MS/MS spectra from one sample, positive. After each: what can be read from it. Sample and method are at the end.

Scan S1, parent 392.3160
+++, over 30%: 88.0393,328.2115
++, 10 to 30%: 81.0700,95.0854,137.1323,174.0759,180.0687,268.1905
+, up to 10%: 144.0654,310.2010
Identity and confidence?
The ion is C24H42NO3+. This scan alone may not settle the call. Some main peaks are unassigned, so the spectrum may be mixed. tR 7.8 min.

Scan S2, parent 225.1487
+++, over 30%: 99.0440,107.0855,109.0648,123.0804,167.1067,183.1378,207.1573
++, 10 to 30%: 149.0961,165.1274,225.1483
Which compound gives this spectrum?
Precursor loses C2H2O to 183.1378, C2H4O2 to 165.1274. Likely formula C13H20O3 ([M+H]+, ion C13H21O3+). tR 8.0 min.

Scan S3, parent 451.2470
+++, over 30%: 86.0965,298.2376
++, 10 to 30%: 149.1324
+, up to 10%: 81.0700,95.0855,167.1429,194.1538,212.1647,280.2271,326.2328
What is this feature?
Fragments with one fitting formula: 167.1429 C11H19O+, 149.1324 C11H17+, 95.0855 C7H11+, 86.0965 C5H12N+, 81.0700 C6H9+. Ranked ion formulas (unconfirmed): C20H39N2O7S+ 0.12. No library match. tR 8.3 min.

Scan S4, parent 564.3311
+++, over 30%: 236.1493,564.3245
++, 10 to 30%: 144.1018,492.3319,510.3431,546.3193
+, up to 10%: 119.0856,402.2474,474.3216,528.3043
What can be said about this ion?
Precursor loses H2O to 546.3193. Fragments with one fitting formula: 144.1018 C7H14NO2+. No formula scored well. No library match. tR 8.4 min.

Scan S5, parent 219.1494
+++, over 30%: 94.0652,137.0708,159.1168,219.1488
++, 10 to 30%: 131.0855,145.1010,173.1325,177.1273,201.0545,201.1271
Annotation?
Likely 1-cyclohexyl-3-phenylurea, O=C(Nc1ccccc1)NC1CCCCC1 (C13H18N2O, [M+H]+). Likely class: Benzene and substituted derivatives. tR 8.4 min.
Ranked candidates for C13H18N2O [M+H]+: 1-cyclohexyl-3-phenylurea, O=C(Nc1ccccc1)NC1CCCCC1 0.76; other 0.24

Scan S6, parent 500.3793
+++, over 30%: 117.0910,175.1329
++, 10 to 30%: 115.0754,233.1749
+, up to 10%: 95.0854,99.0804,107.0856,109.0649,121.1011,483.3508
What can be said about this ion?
Likely PPG (8), CC(O)COC(C)COC(C)COC(C)COC(C)COC(C)COC(C)COC(C)CO (C24H50O9, [M+NH4]+). tR 7.8 min.
Ranked candidates for C24H50O9 [M+NH4]+: PPG (8), CC(O)COC(C)COC(C)COC(C)COC(C)COC(C)COC(C)COC(C)CO 0.74; OCCCOCCCOCCCOCCCOCCCOCCCOCCCOCCCO 0.05; CC(O)COC(C)COC(C)COC(C)COCC(C)OCC(C)OCC(C)OCC(C)O 0.04; other 0.17

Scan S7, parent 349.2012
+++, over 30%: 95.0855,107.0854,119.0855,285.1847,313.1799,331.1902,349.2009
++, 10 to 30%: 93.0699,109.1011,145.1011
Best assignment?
Precursor loses H2O to 331.1902, 2 H2O to 313.1799, CH2O2 + H2O to 285.1847. Likely formula C20H28O5 ([M+H]+, ion C20H29O5+). tR 7.9 min.

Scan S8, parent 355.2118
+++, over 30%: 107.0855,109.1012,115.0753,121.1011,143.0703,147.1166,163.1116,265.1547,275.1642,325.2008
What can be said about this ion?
Precursor loses CH2O to 325.2008. Likely formula C19H30O6 ([M+H]+, ion C19H31O6+). tR 8.0 min.

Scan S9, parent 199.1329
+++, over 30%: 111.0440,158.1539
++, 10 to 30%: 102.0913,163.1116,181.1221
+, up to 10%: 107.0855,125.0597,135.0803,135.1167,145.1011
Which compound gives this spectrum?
Precursor loses H2O to 181.1221, 2 H2O to 163.1116. Likely formula C11H18O3 ([M+H]+, ion C11H19O3+). Some main peaks are unassigned, so the spectrum may be mixed. tR 8.2 min.

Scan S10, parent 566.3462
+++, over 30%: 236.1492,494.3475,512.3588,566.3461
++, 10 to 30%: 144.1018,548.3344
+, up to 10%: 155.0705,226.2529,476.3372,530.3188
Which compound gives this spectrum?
Precursor loses H2O to 548.3344. Fragments with one fitting formula: 144.1018 C7H14NO2+. Ranked ion formulas (unconfirmed): C29H53KNO7+ 0.08. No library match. tR 8.6 min.

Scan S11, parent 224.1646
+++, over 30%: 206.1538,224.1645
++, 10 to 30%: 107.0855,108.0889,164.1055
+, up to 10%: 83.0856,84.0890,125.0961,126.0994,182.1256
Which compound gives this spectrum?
Precursor loses H2O to 206.1538. Likely formula C13H21NO2 ([M+H]+, ion C13H22NO2+). tR 8.3 min.
Ranked candidates for C13H21NO2 [M+H]+: CC(C)C=C1CC(C)(O)C2CCCN2C1=O 0.05; CC12CCC(C(=CNCCO)C1=O)C2(C)C (in silico) 0.05; other 0.90

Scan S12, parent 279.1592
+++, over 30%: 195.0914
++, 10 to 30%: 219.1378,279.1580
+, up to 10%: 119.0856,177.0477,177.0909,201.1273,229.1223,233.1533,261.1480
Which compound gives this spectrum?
Precursor loses C2H4O2 to 219.1378. Likely formula C16H22O4 ([M+H]+, ion C16H23O4+). tR 7.6 min.

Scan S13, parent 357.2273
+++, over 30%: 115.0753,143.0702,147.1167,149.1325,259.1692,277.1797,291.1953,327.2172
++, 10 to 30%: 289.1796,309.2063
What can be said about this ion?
Precursor loses CH2O to 327.2172. Ion formula probably C19H33O6+. tR 8.4 min.

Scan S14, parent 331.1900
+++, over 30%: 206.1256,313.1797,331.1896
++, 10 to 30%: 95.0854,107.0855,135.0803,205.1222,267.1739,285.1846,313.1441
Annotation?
Precursor loses H2O to 313.1797, CH2O2 to 285.1846, CH2O2 + H2O to 267.1739. The ion is C20H27O4+. tR 7.8 min.

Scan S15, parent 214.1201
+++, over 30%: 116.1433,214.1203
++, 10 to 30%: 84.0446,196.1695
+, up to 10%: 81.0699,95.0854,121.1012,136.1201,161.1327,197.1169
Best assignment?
The ion is C12H17NNaO+. This ion alone may not settle the call. tR 7.8 min.

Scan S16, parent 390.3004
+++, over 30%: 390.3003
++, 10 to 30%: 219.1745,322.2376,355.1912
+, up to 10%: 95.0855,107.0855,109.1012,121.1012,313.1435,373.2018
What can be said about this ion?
Precursor loses C5H8 to 322.2376. Ion formula probably C24H40NO3+. tR 8.2 min.

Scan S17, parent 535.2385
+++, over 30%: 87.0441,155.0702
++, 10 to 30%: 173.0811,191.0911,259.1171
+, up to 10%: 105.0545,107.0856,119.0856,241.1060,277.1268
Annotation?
Likely CC(O)CC(=O)OC(C)CC(=O)OC(C)CC(=O)OC(C)CC(=O)OC(C)CC(=O)OC(C)CC(=O)O (C24H38O13, [M+H]+). tR 8.1 min.
Ranked candidates for C24H38O13 [M+H]+: CC(O)CC(=O)OC(C)CC(=O)OC(C)CC(=O)OC(C)CC(=O)OC(C)CC(=O)OC(C)CC(=O)O 0.72; other 0.28

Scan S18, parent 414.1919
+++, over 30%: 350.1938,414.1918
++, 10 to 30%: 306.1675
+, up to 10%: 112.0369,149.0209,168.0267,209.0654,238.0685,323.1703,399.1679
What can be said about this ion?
Likely formula C18H33NO6S ([M+Na]+, ion C18H33NNaO6S+). This ion alone may not settle the call. tR 7.8 min.

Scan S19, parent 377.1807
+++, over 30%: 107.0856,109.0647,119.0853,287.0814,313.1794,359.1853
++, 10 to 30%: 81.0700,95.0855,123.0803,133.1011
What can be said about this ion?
Ion formula probably C17H29O9+. This ion alone may not settle the call. tR 7.6 min.

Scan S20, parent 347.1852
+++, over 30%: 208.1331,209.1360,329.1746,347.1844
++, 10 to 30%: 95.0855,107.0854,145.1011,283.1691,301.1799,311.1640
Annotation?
Precursor loses H2O to 329.1746, 2 H2O to 311.1640, CH2O2 to 301.1799, CH2O2 + H2O to 283.1691. The ion is C20H27O5+. tR 7.6 min.

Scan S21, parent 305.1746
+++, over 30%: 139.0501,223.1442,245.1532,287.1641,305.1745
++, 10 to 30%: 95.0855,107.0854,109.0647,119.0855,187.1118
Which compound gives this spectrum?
Precursor loses H2O to 287.1641, C2H4O2 to 245.1532. The ion is C18H25O4+. tR 7.8 min.

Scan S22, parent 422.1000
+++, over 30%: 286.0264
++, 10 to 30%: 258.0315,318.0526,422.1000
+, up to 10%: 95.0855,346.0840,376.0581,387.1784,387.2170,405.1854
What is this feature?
Likely O-Des[2-aminoethyl]-O-carboxymethyl dehydroamlodipine, CCOC(=O)c1c(COCC(=O)O)nc(C)c(C(=O)OC)c1-c1ccccc1Cl (C20H20ClNO7, [M+H]+). tR 8.6 min.
Ranked candidates for C20H20ClNO7 [M+H]+: O-Des[2-aminoethyl]-O-carboxymethyl dehydroamlodipine, CCOC(=O)c1c(COCC(=O)O)nc(C)c(C(=O)OC)c1-c1ccccc1Cl 0.90; other 0.10

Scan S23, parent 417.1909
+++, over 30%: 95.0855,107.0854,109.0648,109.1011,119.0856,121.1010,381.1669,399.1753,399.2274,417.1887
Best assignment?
The ion is C23H29O7+. This scan alone may not settle the call. tR 7.7 min.

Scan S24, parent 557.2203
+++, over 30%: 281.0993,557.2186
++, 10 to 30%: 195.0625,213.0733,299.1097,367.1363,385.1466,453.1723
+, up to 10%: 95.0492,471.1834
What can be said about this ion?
Likely CC(O)CC(=O)OC(C)CC(=O)OC(C)CC(=O)OC(C)CC(=O)OC(C)CC(=O)OC(C)CC(=O)O (C24H38O13, [M+Na]+). tR 8.1 min.
Ranked candidates for C24H38O13 [M+Na]+: CC(O)CC(=O)OC(C)CC(=O)OC(C)CC(=O)OC(C)CC(=O)OC(C)CC(=O)OC(C)CC(=O)O 0.75; other 0.25

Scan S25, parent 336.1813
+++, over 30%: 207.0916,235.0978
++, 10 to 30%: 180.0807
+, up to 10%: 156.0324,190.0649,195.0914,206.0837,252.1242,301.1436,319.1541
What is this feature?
Likely N-[[4-[2-(2H-tetrazol-5-yl)phenyl]phenyl]methyl]pentanamide, CCCCC(=O)NCc1ccc(-c2ccccc2-c2nn[nH]n2)cc1 (C19H21N5O, [M+H]+). tR 7.6 min.
Ranked candidates for C19H21N5O [M+H]+: N-[[4-[2-(2H-tetrazol-5-yl)phenyl]phenyl]methyl]pentanamide, CCCCC(=O)NCc1ccc(-c2ccccc2-c2nn[nH]n2)cc1 0.74; other 0.26

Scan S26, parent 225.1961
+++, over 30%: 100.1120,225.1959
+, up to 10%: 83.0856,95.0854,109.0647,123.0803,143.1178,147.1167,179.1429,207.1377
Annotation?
Likely Dicyclohexylurea, O=C(NC1CCCCC1)NC1CCCCC1 (C13H24N2O, [M+H]+). tR 8.5 min.
Ranked candidates for C13H24N2O [M+H]+: Dicyclohexylurea, O=C(NC1CCCCC1)NC1CCCCC1 0.70; other 0.30

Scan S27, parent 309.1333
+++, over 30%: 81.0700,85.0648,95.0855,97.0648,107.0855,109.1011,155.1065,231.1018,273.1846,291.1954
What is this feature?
Likely formula C16H20O6 ([M+H]+, ion C16H21O6+). This scan alone may not settle the call. tR 7.9 min.

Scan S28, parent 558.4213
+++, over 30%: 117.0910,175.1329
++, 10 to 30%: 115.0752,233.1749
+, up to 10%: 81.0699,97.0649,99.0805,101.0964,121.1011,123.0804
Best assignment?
Likely PPG (9), CC(O)COC(C)COC(C)COC(C)COC(C)COC(C)COC(C)COC(C)COC(C)CO (C27H56O10, [M+NH4]+). tR 8.5 min.
Ranked candidates for C27H56O10 [M+NH4]+: PPG (9), CC(O)COC(C)COC(C)COC(C)COC(C)COC(C)COC(C)COC(C)COC(C)CO 0.80; other 0.20

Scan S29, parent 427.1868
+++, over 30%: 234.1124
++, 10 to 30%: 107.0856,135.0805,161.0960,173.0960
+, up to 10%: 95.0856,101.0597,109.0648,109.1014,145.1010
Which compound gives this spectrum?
Likely formula C23H26N2O6 ([M+H]+, ion C23H27N2O6+). This scan alone may not settle the call. tR 8.2 min.
Ranked candidates for C23H26N2O6 [M+H]+: CC(C)(c1ccc(OCC2CNC(=O)O2)cc1)c1ccc(OCC2CNC(=O)O2)cc1 0.37; other 0.63

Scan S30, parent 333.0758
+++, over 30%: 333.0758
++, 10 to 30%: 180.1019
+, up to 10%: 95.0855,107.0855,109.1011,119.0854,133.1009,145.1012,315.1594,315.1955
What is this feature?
Fragments with one fitting formula: 119.0854 C9H11+, 109.1011 C8H13+, 107.0855 C8H11+, 95.0855 C7H11+. No formula scored well. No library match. tR 7.9 min.

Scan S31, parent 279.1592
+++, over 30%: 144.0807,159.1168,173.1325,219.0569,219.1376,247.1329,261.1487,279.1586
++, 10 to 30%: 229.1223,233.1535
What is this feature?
Precursor loses H2O to 261.1487, CH4O to 247.1329, CH2O2 to 233.1535, C2H4O2 to 219.1376. Likely formula C16H22O4 ([M+H]+, ion C16H23O4+). tR 8.4 min.

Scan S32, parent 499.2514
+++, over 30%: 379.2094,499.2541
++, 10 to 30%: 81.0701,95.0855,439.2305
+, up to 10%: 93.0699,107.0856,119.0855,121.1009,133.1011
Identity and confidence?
Precursor loses C2H4O2 to 439.2305. Likely formula C23H40O10 ([M+Na]+, ion C23H40NaO10+). This ion alone may not settle the call. tR 7.7 min.

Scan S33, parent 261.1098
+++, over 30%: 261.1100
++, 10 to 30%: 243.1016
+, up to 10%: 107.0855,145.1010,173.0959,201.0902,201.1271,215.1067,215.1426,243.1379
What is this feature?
Ion formula probably C13H18NaO4+. tR 7.6 min.

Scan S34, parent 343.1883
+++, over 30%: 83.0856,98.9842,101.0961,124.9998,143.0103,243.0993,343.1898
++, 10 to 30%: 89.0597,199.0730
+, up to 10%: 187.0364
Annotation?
[M+H]+ of C14H31O7P; best candidate, uncertain: bis(2-butoxyethyl) 2-hydroxyethyl phosphate, CCCCOCCOP(=O)(OCCO)OCCOCCCC. tR 8.2 min.
Ranked candidates for C14H31O7P [M+H]+: bis(2-butoxyethyl) 2-hydroxyethyl phosphate, CCCCOCCOP(=O)(OCCO)OCCOCCCC 0.61; CCCCOCCOCCOP(=O)(O)OCCOCCCC (in silico) 0.05; other 0.34

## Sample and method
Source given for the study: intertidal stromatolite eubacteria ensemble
Acquired on: Q Exactive
Run details: material: pool water (dissolved organic matter); site: S2; method: C18 reverse phase, positive ESI, Q Exactive; setting: stromatolite barrage pool
Dataset: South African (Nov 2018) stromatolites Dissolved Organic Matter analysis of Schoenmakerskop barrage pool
